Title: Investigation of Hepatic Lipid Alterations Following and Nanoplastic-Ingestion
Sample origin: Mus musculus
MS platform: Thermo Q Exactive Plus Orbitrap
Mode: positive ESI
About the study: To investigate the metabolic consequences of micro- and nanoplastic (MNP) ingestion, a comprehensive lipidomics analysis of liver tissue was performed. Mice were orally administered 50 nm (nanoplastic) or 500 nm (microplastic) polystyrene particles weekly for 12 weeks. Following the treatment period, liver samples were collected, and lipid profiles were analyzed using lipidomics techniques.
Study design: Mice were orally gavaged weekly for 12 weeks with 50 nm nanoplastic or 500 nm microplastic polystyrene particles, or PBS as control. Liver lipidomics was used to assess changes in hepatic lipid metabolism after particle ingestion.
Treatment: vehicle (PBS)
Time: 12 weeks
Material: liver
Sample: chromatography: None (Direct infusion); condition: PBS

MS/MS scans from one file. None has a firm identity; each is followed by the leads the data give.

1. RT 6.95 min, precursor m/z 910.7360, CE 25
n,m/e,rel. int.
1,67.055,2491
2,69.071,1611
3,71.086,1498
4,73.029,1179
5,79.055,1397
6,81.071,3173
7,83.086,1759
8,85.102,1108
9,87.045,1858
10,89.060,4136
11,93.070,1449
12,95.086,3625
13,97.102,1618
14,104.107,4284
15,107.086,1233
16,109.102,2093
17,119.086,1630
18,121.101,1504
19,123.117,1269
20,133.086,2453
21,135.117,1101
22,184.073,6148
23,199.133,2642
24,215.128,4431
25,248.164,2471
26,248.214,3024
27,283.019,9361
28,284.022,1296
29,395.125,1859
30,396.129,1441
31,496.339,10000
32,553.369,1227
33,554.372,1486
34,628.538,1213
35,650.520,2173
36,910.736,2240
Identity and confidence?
Small ions: 109.102 C8H13+, 107.086 C8H11+, 104.107 C5H14NO+, 97.102 C7H13+, 95.086 C7H11+, 93.070 C7H9+, 89.060 C4H9O2+, 87.045 C4H7O2+, 85.102 C6H13+, 83.086 C6H11+, 81.071 C6H9+, 79.055 C6H7+, 73.029 C3H5O2+, 71.086 C5H11+, 69.071 C5H9+, 67.055 C5H7+. Commonly read as 104.107 (choline), 89.060 (polyethylene glycol unit), though other structures fit. Formula: undetermined. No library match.

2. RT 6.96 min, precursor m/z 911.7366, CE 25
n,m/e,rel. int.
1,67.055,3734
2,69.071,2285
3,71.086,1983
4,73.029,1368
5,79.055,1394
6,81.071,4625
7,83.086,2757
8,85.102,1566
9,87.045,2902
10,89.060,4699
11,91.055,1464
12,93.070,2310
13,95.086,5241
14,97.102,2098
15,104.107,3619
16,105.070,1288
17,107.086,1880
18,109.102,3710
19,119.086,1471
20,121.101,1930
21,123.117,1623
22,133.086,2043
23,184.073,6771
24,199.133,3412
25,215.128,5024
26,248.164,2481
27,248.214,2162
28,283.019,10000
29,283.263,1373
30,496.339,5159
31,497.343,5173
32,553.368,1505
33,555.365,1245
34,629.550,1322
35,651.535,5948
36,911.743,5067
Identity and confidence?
Small ions: 109.102 C8H13+, 107.086 C8H11+, 105.070 C8H9+, 104.107 C5H14NO+, 97.102 C7H13+, 95.086 C7H11+, 93.070 C7H9+, 91.055 C7H7+, 89.060 C4H9O2+, 87.045 C4H7O2+, 85.102 C6H13+, 83.086 C6H11+, 81.071 C6H9+, 79.055 C6H7+, 73.029 C3H5O2+, 71.086 C5H11+, 69.071 C5H9+, 67.055 C5H7+. Commonly read as 104.107 (choline), 89.060 (polyethylene glycol unit), though other structures fit. Formula: undetermined. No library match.

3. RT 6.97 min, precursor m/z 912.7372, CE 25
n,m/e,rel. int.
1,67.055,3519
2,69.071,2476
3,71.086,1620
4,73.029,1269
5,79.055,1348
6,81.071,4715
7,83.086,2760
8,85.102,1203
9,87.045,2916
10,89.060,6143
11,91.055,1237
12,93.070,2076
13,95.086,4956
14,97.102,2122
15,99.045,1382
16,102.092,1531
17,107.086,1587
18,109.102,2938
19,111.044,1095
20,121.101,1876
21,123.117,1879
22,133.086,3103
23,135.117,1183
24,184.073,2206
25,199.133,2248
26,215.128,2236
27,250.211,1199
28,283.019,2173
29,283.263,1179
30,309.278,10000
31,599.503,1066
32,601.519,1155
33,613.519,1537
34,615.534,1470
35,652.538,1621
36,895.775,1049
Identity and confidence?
Small ions: 111.044 C6H7O2+, 109.102 C8H13+, 107.086 C8H11+, 102.092 C5H12NO+, 99.045 C5H7O2+, 97.102 C7H13+, 95.086 C7H11+, 93.070 C7H9+, 91.055 C7H7+, 89.060 C4H9O2+, 87.045 C4H7O2+, 85.102 C6H13+, 83.086 C6H11+, 81.071 C6H9+, 79.055 C6H7+, 73.029 C3H5O2+, 71.086 C5H11+, 69.071 C5H9+, 67.055 C5H7+. Commonly read as 89.060 (polyethylene glycol unit), though other structures fit. Formula: undetermined. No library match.

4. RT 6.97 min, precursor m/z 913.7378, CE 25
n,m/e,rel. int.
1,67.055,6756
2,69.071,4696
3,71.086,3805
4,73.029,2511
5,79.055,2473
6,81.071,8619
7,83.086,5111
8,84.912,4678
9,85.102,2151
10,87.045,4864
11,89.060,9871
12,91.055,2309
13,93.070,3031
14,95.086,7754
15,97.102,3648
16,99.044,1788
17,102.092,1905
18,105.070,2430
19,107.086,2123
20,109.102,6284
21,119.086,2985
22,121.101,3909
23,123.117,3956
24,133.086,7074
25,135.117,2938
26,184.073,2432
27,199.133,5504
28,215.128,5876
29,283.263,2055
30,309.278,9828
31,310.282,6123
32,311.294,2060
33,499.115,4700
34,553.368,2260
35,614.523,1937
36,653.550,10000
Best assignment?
Small ions: 109.102 C8H13+, 107.086 C8H11+, 105.070 C8H9+, 102.092 C5H12NO+, 99.044 C5H7O2+, 97.102 C7H13+, 95.086 C7H11+, 93.070 C7H9+, 91.055 C7H7+, 89.060 C4H9O2+, 87.045 C4H7O2+, 85.102 C6H13+, 83.086 C6H11+, 81.071 C6H9+, 79.055 C6H7+, 73.029 C3H5O2+, 71.086 C5H11+, 69.071 C5H9+, 67.055 C5H7+. Commonly read as 91.055 (benzyl or tropylium), 89.060 (polyethylene glycol unit), though other structures fit. Formula: undetermined. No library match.

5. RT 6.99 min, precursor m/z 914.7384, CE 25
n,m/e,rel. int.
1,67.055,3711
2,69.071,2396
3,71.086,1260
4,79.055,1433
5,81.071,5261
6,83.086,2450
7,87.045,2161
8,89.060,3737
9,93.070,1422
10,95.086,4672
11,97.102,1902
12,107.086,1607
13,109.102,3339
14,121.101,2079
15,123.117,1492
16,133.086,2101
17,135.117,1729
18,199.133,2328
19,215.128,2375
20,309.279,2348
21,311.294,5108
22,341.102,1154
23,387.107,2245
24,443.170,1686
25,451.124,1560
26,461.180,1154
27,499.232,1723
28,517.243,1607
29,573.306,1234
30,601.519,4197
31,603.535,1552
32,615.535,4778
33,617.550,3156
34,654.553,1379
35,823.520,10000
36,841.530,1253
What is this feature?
Small ions: 109.102 C8H13+, 107.086 C8H11+, 97.102 C7H13+, 95.086 C7H11+, 93.070 C7H9+, 89.060 C4H9O2+, 87.045 C4H7O2+, 83.086 C6H11+, 81.071 C6H9+, 79.055 C6H7+, 71.086 C5H11+, 69.071 C5H9+, 67.055 C5H7+. Commonly read as 89.060 (polyethylene glycol unit), though other structures fit. Formula: undetermined. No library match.

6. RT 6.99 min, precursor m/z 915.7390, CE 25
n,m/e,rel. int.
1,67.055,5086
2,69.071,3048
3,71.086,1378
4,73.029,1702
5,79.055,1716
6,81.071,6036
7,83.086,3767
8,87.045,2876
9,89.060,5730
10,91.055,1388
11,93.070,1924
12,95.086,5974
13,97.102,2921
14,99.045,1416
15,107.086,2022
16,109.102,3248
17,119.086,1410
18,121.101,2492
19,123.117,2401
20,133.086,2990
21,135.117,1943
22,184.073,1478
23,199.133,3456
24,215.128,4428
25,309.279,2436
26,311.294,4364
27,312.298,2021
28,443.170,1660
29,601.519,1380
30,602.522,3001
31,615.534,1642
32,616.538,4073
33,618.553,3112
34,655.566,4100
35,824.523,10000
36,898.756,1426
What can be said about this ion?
Small ions: 109.102 C8H13+, 107.086 C8H11+, 99.045 C5H7O2+, 97.102 C7H13+, 95.086 C7H11+, 93.070 C7H9+, 91.055 C7H7+, 89.060 C4H9O2+, 87.045 C4H7O2+, 83.086 C6H11+, 81.071 C6H9+, 79.055 C6H7+, 73.029 C3H5O2+, 71.086 C5H11+, 69.071 C5H9+, 67.055 C5H7+. Commonly read as 89.060 (polyethylene glycol unit), though other structures fit. Formula: undetermined. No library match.

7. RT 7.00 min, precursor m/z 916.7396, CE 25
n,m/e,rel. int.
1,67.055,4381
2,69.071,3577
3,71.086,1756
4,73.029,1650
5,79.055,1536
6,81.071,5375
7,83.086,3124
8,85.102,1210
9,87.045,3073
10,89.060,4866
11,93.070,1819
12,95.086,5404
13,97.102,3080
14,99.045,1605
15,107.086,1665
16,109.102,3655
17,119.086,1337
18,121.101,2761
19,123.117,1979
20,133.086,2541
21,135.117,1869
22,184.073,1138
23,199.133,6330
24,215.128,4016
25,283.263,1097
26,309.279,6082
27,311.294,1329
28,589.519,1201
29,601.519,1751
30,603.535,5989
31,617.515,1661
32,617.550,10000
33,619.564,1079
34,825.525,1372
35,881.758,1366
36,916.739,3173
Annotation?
Small ions: 109.102 C8H13+, 107.086 C8H11+, 99.045 C5H7O2+, 97.102 C7H13+, 95.086 C7H11+, 93.070 C7H9+, 89.060 C4H9O2+, 87.045 C4H7O2+, 85.102 C6H13+, 83.086 C6H11+, 81.071 C6H9+, 79.055 C6H7+, 73.029 C3H5O2+, 71.086 C5H11+, 69.071 C5H9+, 67.055 C5H7+. Commonly read as 89.060 (polyethylene glycol unit), though other structures fit. Formula: undetermined. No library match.

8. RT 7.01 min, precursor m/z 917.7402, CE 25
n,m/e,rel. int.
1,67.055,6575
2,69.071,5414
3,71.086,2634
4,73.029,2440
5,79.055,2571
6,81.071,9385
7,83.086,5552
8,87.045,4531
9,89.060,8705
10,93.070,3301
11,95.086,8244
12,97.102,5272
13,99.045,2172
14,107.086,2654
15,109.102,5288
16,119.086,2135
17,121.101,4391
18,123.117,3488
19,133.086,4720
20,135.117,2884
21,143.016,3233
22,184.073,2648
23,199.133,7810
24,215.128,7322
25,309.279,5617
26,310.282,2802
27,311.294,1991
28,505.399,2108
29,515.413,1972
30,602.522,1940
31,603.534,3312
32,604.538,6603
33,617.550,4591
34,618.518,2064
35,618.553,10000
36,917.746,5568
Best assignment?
Small ions: 109.102 C8H13+, 107.086 C8H11+, 99.045 C5H7O2+, 97.102 C7H13+, 95.086 C7H11+, 93.070 C7H9+, 89.060 C4H9O2+, 87.045 C4H7O2+, 83.086 C6H11+, 81.071 C6H9+, 79.055 C6H7+, 73.029 C3H5O2+, 71.086 C5H11+, 69.071 C5H9+, 67.055 C5H7+. Commonly read as 89.060 (polyethylene glycol unit), though other structures fit. Formula: undetermined. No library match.

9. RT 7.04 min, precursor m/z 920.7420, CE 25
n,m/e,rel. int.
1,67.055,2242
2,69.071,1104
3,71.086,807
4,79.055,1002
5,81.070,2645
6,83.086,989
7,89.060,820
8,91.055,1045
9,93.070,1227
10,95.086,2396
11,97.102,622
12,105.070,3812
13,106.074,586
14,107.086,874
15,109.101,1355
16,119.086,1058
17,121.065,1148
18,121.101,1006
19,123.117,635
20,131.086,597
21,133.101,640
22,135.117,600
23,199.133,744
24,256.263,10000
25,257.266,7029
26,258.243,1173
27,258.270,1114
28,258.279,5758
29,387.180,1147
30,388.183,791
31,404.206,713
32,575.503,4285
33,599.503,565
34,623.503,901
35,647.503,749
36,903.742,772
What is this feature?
Small ions: 109.101 C8H13+, 107.086 C8H11+, 105.070 C8H9+, 97.102 C7H13+, 95.086 C7H11+, 93.070 C7H9+, 91.055 C7H7+, 89.060 C4H9O2+, 83.086 C6H11+, 81.070 C6H9+, 79.055 C6H7+, 71.086 C5H11+, 69.071 C5H9+, 67.055 C5H7+. Formula: undetermined. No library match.

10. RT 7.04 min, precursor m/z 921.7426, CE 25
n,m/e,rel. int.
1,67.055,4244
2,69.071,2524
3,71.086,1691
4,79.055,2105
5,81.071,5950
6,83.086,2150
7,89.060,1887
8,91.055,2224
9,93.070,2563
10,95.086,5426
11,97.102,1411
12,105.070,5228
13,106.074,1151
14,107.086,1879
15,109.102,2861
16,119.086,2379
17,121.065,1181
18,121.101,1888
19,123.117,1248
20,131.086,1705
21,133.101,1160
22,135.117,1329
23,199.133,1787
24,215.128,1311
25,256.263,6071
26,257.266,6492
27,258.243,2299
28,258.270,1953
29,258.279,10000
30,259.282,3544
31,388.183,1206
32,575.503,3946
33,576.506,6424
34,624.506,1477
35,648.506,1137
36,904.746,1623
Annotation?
Small ions: 109.102 C8H13+, 107.086 C8H11+, 105.070 C8H9+, 97.102 C7H13+, 95.086 C7H11+, 93.070 C7H9+, 91.055 C7H7+, 89.060 C4H9O2+, 83.086 C6H11+, 81.071 C6H9+, 79.055 C6H7+, 71.086 C5H11+, 69.071 C5H9+, 67.055 C5H7+. Commonly read as 91.055 (benzyl or tropylium), 89.060 (polyethylene glycol unit), though other structures fit. Formula: undetermined. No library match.

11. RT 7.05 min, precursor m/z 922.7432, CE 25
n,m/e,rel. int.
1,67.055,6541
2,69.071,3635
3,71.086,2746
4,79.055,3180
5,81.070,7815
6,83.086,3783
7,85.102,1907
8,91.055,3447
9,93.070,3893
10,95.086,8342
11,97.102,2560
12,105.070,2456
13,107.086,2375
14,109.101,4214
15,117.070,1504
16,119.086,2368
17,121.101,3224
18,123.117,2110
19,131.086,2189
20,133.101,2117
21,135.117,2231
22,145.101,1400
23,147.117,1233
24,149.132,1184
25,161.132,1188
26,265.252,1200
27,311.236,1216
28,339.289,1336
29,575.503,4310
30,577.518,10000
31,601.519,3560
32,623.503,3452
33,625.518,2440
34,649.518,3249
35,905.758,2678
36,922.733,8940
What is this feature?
Small ions: 109.101 C8H13+, 107.086 C8H11+, 105.070 C8H9+, 97.102 C7H13+, 95.086 C7H11+, 93.070 C7H9+, 91.055 C7H7+, 85.102 C6H13+, 83.086 C6H11+, 81.070 C6H9+, 79.055 C6H7+, 71.086 C5H11+, 69.071 C5H9+, 67.055 C5H7+. Commonly read as 91.055 (benzyl or tropylium), though other structures fit. Formula: undetermined. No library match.

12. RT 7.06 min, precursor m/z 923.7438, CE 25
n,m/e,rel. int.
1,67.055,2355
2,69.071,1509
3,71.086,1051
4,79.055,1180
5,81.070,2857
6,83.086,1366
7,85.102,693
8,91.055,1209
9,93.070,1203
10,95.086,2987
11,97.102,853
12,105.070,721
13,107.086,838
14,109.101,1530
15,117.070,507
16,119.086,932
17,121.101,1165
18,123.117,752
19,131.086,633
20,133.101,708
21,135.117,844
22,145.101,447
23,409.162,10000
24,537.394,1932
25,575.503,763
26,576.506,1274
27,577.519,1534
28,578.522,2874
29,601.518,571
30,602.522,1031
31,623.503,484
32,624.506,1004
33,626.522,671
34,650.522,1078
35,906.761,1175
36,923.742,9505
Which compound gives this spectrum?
Small ions: 109.101 C8H13+, 107.086 C8H11+, 105.070 C8H9+, 97.102 C7H13+, 95.086 C7H11+, 93.070 C7H9+, 91.055 C7H7+, 85.102 C6H13+, 83.086 C6H11+, 81.070 C6H9+, 79.055 C6H7+, 71.086 C5H11+, 69.071 C5H9+, 67.055 C5H7+. Formula: undetermined. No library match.

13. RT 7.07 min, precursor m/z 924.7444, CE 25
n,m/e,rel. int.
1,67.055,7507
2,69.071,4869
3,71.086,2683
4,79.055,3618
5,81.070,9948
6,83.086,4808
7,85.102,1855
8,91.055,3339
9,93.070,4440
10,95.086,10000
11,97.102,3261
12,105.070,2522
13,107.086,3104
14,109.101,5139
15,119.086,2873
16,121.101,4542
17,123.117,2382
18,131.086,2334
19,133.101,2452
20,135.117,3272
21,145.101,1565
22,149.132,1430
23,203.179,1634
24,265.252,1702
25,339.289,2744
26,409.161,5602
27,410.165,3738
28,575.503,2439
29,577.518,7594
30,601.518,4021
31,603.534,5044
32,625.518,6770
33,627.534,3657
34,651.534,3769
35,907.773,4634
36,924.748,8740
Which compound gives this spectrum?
Small ions: 107.086 C8H11+, 105.070 C8H9+, 97.102 C7H13+, 95.086 C7H11+, 93.070 C7H9+, 91.055 C7H7+, 85.102 C6H13+, 83.086 C6H11+, 81.070 C6H9+, 79.055 C6H7+, 71.086 C5H11+, 69.071 C5H9+, 67.055 C5H7+. Commonly read as 91.055 (benzyl or tropylium), though other structures fit. Formula: undetermined. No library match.

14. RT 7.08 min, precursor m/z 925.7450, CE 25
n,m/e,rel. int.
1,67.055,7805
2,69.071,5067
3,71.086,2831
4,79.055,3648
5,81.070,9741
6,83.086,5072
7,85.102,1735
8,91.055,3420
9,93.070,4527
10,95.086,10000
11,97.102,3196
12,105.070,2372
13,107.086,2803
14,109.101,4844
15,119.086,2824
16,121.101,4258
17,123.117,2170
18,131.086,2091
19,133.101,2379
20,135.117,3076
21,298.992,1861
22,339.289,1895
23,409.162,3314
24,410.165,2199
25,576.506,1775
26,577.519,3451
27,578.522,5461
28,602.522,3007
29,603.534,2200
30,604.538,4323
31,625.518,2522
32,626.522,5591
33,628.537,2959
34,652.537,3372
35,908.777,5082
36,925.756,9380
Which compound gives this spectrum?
Small ions: 109.101 C8H13+, 107.086 C8H11+, 105.070 C8H9+, 97.102 C7H13+, 95.086 C7H11+, 93.070 C7H9+, 91.055 C7H7+, 85.102 C6H13+, 83.086 C6H11+, 81.070 C6H9+, 79.055 C6H7+, 71.086 C5H11+, 69.071 C5H9+, 67.055 C5H7+. Commonly read as 91.055 (benzyl or tropylium), though other structures fit. Formula: undetermined. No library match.

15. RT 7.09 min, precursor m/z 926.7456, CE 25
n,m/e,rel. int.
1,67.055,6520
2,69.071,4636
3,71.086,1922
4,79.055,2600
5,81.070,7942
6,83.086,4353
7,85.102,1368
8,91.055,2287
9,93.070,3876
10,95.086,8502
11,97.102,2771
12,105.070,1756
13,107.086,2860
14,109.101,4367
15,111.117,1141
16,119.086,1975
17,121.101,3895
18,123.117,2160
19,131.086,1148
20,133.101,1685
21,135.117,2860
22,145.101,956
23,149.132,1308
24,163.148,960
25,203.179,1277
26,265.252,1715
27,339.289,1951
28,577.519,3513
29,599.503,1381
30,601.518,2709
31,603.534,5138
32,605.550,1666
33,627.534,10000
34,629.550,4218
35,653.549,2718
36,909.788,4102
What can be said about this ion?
Small ions: 107.086 C8H11+, 105.070 C8H9+, 97.102 C7H13+, 95.086 C7H11+, 93.070 C7H9+, 91.055 C7H7+, 85.102 C6H13+, 83.086 C6H11+, 81.070 C6H9+, 79.055 C6H7+, 71.086 C5H11+, 69.071 C5H9+, 67.055 C5H7+. Commonly read as 91.055 (benzyl or tropylium), though other structures fit. Formula: undetermined. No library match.

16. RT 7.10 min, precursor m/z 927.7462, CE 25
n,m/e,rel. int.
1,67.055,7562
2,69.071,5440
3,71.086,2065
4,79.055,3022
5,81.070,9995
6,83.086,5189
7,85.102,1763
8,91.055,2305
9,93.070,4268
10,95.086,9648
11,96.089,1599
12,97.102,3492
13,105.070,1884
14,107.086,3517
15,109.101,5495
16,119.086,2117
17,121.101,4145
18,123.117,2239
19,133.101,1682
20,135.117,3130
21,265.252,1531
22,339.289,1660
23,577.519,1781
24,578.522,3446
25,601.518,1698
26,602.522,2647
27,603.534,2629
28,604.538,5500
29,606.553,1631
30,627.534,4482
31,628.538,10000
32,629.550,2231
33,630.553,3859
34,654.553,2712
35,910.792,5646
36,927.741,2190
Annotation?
Small ions: 109.101 C8H13+, 107.086 C8H11+, 105.070 C8H9+, 97.102 C7H13+, 95.086 C7H11+, 93.070 C7H9+, 91.055 C7H7+, 85.102 C6H13+, 83.086 C6H11+, 81.070 C6H9+, 79.055 C6H7+, 71.086 C5H11+, 69.071 C5H9+, 67.055 C5H7+. Commonly read as 91.055 (benzyl or tropylium), though other structures fit. Formula: undetermined. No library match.
